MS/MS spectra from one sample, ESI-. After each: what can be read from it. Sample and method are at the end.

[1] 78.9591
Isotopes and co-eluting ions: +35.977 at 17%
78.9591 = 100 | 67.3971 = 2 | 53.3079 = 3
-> Composition O3P-; not identified further. May be an in-source fragment. It comes off at 430 s. Energy setting: 30.

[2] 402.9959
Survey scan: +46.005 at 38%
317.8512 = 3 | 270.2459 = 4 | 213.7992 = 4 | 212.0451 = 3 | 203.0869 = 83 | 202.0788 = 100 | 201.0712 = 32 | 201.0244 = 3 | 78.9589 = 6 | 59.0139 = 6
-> Composition C9H13N2O12P2-; not identified further. Some main peaks are unassigned, so the spectrum may be mixed. It comes off at 431 s. Energy setting: 50.

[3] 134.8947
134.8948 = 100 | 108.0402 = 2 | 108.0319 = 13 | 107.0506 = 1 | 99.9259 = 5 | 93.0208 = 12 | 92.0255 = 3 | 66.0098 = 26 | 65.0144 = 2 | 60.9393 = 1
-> Not annotated. It comes off at 432 s. Energy setting: 40.

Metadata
Instrument: Thermo Orbitrap Exploris 120
Run type: pooled QC
Sample: material: Tumor cells; chromatography: HILIC; Atlantis Premier BEH Z-HILIC Column (2.1 × 100 mm, 1.7 μm)
Study: Metabolic Flux Analysis of Glycolysis and the Pentose Phosphate Pathway Using U-¹³C-Glucose Stable Isotope Tracing in Wild-type and sgTIGAR HT-29 Cl.16E Cells
